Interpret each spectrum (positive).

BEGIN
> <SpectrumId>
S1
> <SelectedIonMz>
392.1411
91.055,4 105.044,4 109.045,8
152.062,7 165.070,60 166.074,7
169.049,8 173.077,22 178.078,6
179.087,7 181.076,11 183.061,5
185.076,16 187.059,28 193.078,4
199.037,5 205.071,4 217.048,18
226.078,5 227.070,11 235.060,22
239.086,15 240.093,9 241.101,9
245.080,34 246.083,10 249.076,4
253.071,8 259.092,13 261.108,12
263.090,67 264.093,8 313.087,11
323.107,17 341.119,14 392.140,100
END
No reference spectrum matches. Formula: undetermined. Small ions: 105.044 C6H5N2+, 91.055 C7H7+. Eluted at 4.1 min.

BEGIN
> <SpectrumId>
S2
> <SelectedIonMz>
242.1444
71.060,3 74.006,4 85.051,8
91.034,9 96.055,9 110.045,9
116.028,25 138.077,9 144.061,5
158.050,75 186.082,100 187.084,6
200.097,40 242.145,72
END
Fragment formulas: 200.097 C7H14N5S+, 186.082 C6H12N5S+, 116.028 C3H6N3S+. Tentatively Terbutryn, CCNc1nc(NC(C)(C)C)nc(SC)n1 (C10H19N5S, [M+H]+). Likely class: Triazines. Eluted at 4.1 min.
Structure candidates for C10H19N5S [M+H]+, most likely first: 0.69 Terbutryn, CCNc1nc(NC(C)(C)C)nc(SC)n1; 0.19 Prometryn, CSc1nc(NC(C)C)nc(NC(C)C)n1; 0.12 not listed

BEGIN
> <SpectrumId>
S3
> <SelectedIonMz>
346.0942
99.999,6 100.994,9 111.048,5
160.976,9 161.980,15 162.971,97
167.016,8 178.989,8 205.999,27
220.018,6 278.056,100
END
Peaks explained: 278.056 C12H12ClF3NO+, 205.999 C8H4ClF3N+, 99.999 C4F2N+. Likely Triflumizole, CCCOCC(=Nc1ccc(Cl)cc1C(F)(F)F)n1ccnc1 (C15H15ClF3N3O, [M+H]+). Likely class: Benzene and substituted derivatives. Eluted at 4.1 min.
Structure candidates for C15H15ClF3N3O [M+H]+, most likely first: 0.89 Triflumizole, CCCOCC(=Nc1ccc(Cl)cc1C(F)(F)F)n1ccnc1; 0.11 not listed

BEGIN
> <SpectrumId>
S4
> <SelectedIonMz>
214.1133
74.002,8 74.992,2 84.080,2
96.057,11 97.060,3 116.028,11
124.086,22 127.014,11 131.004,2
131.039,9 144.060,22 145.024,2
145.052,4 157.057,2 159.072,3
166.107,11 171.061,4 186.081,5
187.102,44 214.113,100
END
Best ion formula, uncertain: C8H16N5S+. This spectrum alone may not be enough to confirm it. Eluted at 4.3 min.
Structure candidates for C8H15N5S [M+H]+, most likely first: 0.50 Simetryn, CCNc1nc(NCC)nc(SC)n1; 0.50 not listed

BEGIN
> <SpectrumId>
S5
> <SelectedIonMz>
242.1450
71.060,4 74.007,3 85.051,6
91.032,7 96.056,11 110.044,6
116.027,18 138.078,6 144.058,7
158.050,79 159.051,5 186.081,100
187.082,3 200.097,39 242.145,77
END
Main product ions: 200.097 C7H14N5S+, 186.081 C6H12N5S+. Tentatively Terbutryn, CCNc1nc(NC(C)(C)C)nc(SC)n1 (C10H19N5S, [M+H]+). Likely class: Triazines. Eluted at 4.3 min.
Structure candidates for C10H19N5S [M+H]+, most likely first: 0.69 Terbutryn, CCNc1nc(NC(C)(C)C)nc(SC)n1; 0.19 Prometryn, CSc1nc(NC(C)C)nc(NC(C)C)n1; 0.12 not listed

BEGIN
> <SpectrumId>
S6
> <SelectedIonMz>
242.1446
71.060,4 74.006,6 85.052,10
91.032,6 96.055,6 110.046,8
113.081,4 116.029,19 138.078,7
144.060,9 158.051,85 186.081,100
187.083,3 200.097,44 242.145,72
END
Assigned ions: 200.097 C7H14N5S+, 186.081 C6H12N5S+, 144.060 C5H10N3S+. Tentatively Terbutryn, CCNc1nc(NC(C)(C)C)nc(SC)n1 (C10H19N5S, [M+H]+). Likely class: Triazines. Eluted at 4.4 min.
Structure candidates for C10H19N5S [M+H]+, most likely first: 0.69 Terbutryn, CCNc1nc(NC(C)(C)C)nc(SC)n1; 0.19 Prometryn, CSc1nc(NC(C)C)nc(NC(C)C)n1; 0.12 not listed

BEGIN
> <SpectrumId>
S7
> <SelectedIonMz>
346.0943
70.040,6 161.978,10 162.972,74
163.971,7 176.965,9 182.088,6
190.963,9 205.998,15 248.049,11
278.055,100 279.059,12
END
Fragments: 278.055 C15H11ClF2N+, 205.998 C8H4ClF3N+. Likely Triflumizole, CCCOCC(=Nc1ccc(Cl)cc1C(F)(F)F)n1ccnc1 (C15H15ClF3N3O, [M+H]+). Likely class: Benzene and substituted derivatives. Eluted at 4.5 min.
Structure candidates for C15H15ClF3N3O [M+H]+, most likely first: 0.88 Triflumizole, CCCOCC(=Nc1ccc(Cl)cc1C(F)(F)F)n1ccnc1; 0.12 not listed

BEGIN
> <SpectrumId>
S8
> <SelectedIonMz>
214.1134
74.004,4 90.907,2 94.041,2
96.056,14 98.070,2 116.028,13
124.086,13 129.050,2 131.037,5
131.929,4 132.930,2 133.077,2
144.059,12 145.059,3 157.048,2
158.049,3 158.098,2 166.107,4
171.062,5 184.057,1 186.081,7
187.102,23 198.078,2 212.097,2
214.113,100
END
Best ion formula, uncertain: C8H16N5S+. This spectrum alone may not be enough to confirm it. Eluted at 4.5 min.
Structure candidates for C8H15N5S [M+H]+, most likely first: 0.50 Simetryn, CCNc1nc(NCC)nc(SC)n1; 0.50 not listed

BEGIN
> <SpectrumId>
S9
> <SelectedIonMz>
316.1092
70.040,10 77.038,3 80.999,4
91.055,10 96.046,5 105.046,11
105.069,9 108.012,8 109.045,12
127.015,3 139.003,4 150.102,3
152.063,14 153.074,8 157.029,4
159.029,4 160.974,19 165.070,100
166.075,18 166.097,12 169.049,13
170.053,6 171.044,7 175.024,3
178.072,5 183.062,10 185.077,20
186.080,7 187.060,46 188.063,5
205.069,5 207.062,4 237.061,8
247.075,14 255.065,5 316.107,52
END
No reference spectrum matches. Formula: undetermined. Small ions: 105.046 C6H5N2+, 91.055 C7H7+, 70.040 C2H4N3+. Eluted at 4.5 min.

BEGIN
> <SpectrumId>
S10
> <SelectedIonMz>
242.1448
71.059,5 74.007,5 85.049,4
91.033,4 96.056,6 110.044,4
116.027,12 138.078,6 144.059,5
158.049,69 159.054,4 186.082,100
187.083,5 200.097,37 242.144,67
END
Peaks explained: 200.097 C7H14N5S+, 186.082 C6H12N5S+, 96.056 C4H6N3+. Tentatively Terbutryn, CCNc1nc(NC(C)(C)C)nc(SC)n1 (C10H19N5S, [M+H]+). Eluted at 4.6 min.
Structure candidates for C10H19N5S [M+H]+, most likely first: 0.69 Terbutryn, CCNc1nc(NC(C)(C)C)nc(SC)n1; 0.19 Prometryn, CSc1nc(NC(C)C)nc(NC(C)C)n1; 0.12 not listed

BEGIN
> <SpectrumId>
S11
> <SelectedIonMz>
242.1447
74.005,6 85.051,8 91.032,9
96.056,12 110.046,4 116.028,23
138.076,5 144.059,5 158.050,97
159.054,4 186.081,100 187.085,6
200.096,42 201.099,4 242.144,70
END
Tentatively Terbutryn, CCNc1nc(NC(C)(C)C)nc(SC)n1 (C10H19N5S, [M+H]+). Likely class: Triazines. Eluted at 4.6 min.
Structure candidates for C10H19N5S [M+H]+, most likely first: 0.69 Terbutryn, CCNc1nc(NC(C)(C)C)nc(SC)n1; 0.19 Prometryn, CSc1nc(NC(C)C)nc(NC(C)C)n1; 0.12 not listed

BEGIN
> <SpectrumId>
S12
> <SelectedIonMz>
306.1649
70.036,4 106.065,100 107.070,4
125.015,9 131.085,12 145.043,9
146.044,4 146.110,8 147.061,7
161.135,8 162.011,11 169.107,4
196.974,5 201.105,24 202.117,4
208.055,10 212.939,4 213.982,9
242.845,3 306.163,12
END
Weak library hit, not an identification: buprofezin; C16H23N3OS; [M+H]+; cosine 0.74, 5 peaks. Formula: undetermined. Small ions: 131.085 C10H11+, 106.065 C7H8N+. Eluted at 4.7 min.

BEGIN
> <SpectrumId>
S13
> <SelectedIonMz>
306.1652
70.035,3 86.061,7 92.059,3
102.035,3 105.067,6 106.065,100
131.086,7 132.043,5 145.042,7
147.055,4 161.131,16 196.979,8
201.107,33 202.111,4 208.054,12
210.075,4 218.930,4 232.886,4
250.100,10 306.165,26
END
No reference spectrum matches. Formula: undetermined. Small ions: 131.086 C10H11+, 106.065 C7H8N+, 105.067 C3H9N2O2+. Eluted at 4.7 min.

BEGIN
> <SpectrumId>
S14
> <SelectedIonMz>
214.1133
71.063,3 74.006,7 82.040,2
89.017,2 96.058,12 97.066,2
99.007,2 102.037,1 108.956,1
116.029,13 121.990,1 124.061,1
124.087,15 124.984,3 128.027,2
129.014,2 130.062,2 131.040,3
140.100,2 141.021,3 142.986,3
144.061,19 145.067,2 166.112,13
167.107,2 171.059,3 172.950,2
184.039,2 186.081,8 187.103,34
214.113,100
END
Best ion formula, uncertain: C8H16N5S+. This spectrum alone may not be enough to confirm it. Eluted at 4.8 min.
Structure candidates for C8H15N5S [M+H]+, most likely first: 0.50 Simetryn, CCNc1nc(NCC)nc(SC)n1; 0.50 not listed

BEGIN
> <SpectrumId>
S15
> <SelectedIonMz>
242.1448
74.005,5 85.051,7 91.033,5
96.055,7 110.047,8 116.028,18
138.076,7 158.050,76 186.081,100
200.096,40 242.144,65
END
Fragments: 200.096 C7H14N5S+, 186.081 C6H12N5S+, 116.028 C3H6N3S+, 91.033 C2H7N2S+. Tentatively Terbutryn, CCNc1nc(NC(C)(C)C)nc(SC)n1 (C10H19N5S, [M+H]+). Likely class: Triazines. Eluted at 4.8 min.
Structure candidates for C10H19N5S [M+H]+, most likely first: 0.69 Terbutryn, CCNc1nc(NC(C)(C)C)nc(SC)n1; 0.19 Prometryn, CSc1nc(NC(C)C)nc(NC(C)C)n1; 0.12 not listed

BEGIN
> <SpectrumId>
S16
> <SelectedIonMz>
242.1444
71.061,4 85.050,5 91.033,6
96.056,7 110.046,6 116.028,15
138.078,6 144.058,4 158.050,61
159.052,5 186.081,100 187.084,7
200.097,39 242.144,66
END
Main product ions: 200.097 C7H14N5S+, 186.081 C6H12N5S+, 116.028 C3H6N3S+, 96.056 C4H6N3+. Tentatively Terbutryn, CCNc1nc(NC(C)(C)C)nc(SC)n1 (C10H19N5S, [M+H]+). Eluted at 4.9 min.
Structure candidates for C10H19N5S [M+H]+, most likely first: 0.69 Terbutryn, CCNc1nc(NC(C)(C)C)nc(SC)n1; 0.19 Prometryn, CSc1nc(NC(C)C)nc(NC(C)C)n1; 0.12 not listed

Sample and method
Instrument: maXis
Sample: run type: standard; method: LC-MS/MS, qTOF maXis II HD; material: pesticide standard mix 6
Title: Pesticide standards on the qTOF Maxis II HD in positive and negative ionisation mode. Collected for the EU project 3D-Plant2Cells
